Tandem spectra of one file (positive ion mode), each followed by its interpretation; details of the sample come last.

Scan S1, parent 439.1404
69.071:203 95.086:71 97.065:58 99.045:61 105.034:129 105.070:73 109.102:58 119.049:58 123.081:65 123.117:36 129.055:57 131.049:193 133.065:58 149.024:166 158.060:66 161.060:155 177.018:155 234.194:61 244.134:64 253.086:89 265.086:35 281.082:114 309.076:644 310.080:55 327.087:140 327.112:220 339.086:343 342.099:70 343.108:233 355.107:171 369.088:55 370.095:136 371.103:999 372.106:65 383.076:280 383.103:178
By mass alone: 129.055 C6H9O3+, 123.081 C8H11O+, 109.102 C8H13+, 105.070 C8H9+, 99.045 C5H7O2+, 97.065 C6H9O+, 95.086 C7H11+. Retention 2844 s.

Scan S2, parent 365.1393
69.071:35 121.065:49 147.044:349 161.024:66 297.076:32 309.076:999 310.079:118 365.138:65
No annotation. Retention 2844 s.

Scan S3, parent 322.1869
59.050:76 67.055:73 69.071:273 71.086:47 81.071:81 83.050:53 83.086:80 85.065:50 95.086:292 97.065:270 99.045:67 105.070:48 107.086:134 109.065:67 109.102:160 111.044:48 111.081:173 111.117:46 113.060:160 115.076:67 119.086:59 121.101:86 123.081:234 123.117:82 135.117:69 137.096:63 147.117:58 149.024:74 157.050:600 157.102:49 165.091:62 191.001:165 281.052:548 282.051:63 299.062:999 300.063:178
By mass alone: 123.117 C9H15+, 121.101 C9H13+, 119.086 C9H11+, 115.076 C6H11O2+, 113.060 C6H9O2+, 111.081 C7H11O+, 109.102 C8H13+, 109.065 C7H9O+, 107.086 C8H11+, 99.045 C5H7O2+, 97.065 C6H9O+, 95.086 C7H11+, 85.065 C5H9O+, 83.086 C6H11+. Retention 2850 s.

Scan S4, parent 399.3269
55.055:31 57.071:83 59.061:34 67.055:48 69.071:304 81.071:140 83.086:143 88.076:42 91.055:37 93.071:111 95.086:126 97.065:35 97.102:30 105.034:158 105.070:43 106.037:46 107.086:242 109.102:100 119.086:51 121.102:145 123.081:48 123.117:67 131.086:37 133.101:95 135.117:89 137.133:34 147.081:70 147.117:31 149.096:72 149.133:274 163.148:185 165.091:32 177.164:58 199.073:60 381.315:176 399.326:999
By mass alone: 163.148 C12H19+, 149.133 C11H17+, 149.096 C10H13O+, 147.117 C11H15+, 137.133 C10H17+, 135.117 C10H15+, 133.101 C10H13+, 131.086 C10H11+, 123.117 C9H15+, 123.081 C8H11O+, 121.102 C9H13+, 119.086 C9H11+, 109.102 C8H13+, 107.086 C8H11+, 105.070 C8H9+, 97.102 C7H13+, 97.065 C6H9O+, 95.086 C7H11+, 93.071 C7H9+, 91.055 C7H7+. Retention 2844 s.

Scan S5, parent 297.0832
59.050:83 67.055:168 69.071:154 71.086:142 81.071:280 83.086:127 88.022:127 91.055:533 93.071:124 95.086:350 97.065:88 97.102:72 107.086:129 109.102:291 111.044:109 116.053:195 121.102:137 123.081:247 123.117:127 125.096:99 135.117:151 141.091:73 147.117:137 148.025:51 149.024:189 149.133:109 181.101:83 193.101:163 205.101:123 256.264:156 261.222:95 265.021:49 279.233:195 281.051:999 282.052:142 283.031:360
By mass alone: 141.091 C8H13O2+, 123.081 C8H11O+, 111.044 C6H7O2+, 107.086 C8H11+, 97.065 C6H9O+, 95.086 C7H11+, 93.071 C7H9+. Retention 2845 s.

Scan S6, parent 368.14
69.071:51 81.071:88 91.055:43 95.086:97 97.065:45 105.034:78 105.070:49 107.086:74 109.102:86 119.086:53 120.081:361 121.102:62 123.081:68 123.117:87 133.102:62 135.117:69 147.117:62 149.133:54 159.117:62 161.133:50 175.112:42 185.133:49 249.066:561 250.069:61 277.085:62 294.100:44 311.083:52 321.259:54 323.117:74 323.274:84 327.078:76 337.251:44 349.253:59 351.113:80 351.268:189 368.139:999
By mass alone: 161.133 C12H17+, 159.117 C12H15+, 149.133 C11H17+, 147.117 C11H15+, 135.117 C10H15+, 133.102 C10H13+, 123.117 C9H15+, 123.081 C8H11O+, 121.102 C9H13+, 120.081 C8H10N+, 119.086 C9H11+, 109.102 C8H13+, 107.086 C8H11+, 105.070 C8H9+, 97.065 C6H9O+, 95.086 C7H11+. Retention 2842 s.

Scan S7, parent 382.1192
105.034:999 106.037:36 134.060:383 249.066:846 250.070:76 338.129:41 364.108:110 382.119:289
Unassigned. Retention 2851 s.

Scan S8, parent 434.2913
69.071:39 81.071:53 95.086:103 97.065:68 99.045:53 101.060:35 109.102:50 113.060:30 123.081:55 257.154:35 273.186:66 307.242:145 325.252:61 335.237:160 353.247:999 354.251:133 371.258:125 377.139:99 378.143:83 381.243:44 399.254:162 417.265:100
By mass alone: 123.081 C8H11O+, 99.045 C5H7O2+, 97.065 C6H9O+. Retention 2849 s.

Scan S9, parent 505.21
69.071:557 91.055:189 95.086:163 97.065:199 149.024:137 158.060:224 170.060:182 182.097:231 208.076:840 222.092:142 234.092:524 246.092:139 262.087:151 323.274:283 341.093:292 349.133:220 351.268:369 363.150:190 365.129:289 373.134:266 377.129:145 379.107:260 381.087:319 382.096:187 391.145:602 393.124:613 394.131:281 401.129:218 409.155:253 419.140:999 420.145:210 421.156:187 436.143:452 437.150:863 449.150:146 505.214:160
By mass alone: 97.065 C6H9O+, 95.086 C7H11+, 91.055 C7H7+. Retention 2840 s.

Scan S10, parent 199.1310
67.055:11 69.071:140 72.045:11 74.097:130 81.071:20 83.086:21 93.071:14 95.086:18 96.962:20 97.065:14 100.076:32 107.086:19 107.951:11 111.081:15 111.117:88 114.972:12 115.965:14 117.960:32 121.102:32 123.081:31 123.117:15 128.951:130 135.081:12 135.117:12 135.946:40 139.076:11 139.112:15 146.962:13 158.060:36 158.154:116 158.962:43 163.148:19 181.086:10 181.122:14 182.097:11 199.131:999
By mass alone: 139.112 C9H15O+, 123.081 C8H11O+. Retention 2843 s.

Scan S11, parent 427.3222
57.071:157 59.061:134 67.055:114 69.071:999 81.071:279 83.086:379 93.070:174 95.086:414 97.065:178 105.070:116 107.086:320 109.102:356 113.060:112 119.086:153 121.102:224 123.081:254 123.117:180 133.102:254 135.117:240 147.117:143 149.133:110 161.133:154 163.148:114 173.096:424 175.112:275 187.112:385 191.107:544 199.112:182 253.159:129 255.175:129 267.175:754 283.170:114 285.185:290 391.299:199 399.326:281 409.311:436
By mass alone: 173.096 C12H13O+, 163.148 C12H19+, 161.133 C12H17+, 149.133 C11H17+, 147.117 C11H15+, 135.117 C10H15+, 133.102 C10H13+, 123.117 C9H15+, 123.081 C8H11O+, 121.102 C9H13+, 119.086 C9H11+, 113.060 C6H9O2+, 109.102 C8H13+, 107.086 C8H11+, 105.070 C8H9+, 97.065 C6H9O+, 95.086 C7H11+, 93.070 C7H9+. Retention 2847 s.

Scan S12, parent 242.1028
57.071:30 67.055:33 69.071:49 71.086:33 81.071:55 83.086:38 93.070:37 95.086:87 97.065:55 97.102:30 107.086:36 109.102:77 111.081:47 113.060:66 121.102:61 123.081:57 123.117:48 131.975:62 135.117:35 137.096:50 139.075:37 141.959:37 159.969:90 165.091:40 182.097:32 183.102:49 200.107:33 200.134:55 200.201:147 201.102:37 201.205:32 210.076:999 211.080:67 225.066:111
By mass alone: 137.096 C9H13O+, 123.081 C8H11O+, 113.060 C6H9O2+, 109.102 C8H13+, 97.065 C6H9O+, 95.086 C7H11+. Retention 2848 s.

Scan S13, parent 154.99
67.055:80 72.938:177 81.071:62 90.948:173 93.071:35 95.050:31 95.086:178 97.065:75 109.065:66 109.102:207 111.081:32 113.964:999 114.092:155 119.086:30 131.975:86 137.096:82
No annotation. Retention 2845 s.

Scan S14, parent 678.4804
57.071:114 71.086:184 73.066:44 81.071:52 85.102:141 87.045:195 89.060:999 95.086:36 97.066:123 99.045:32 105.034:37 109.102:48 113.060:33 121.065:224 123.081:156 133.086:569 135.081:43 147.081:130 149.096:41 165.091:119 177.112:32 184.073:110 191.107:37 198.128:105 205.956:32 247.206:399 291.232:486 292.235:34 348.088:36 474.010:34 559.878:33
By mass alone: 165.091 C10H13O2+, 133.086 C6H13O3+, 123.081 C8H11O+, 121.065 C8H9O+, 87.045 C4H7O2+. Retention 2841 s.

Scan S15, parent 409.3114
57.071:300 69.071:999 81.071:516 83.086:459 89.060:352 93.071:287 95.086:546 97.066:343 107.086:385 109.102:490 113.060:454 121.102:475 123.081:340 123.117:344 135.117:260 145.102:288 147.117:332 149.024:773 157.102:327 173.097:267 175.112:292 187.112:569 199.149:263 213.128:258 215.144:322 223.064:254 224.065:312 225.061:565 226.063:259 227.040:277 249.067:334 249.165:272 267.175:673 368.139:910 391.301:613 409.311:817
By mass alone: 157.102 C12H13+, 147.117 C11H15+, 145.102 C11H13+, 135.117 C10H15+, 123.117 C9H15+, 123.081 C8H11O+, 121.102 C9H13+, 113.060 C6H9O2+, 107.086 C8H11+. Retention 2852 s.

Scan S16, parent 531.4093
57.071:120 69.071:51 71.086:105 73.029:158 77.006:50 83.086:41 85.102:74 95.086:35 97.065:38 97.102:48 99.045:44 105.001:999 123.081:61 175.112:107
By mass alone: 123.081 C8H11O+, 85.102 C6H13+. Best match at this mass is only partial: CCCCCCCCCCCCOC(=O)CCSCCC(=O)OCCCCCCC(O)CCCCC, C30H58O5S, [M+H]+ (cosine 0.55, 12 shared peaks). Retention 2841 s.

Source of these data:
Organism: Aspergillus terreus
Instrument: Q Exactive
Project: FAC-MS A terreus
Keywords: FAC-MS
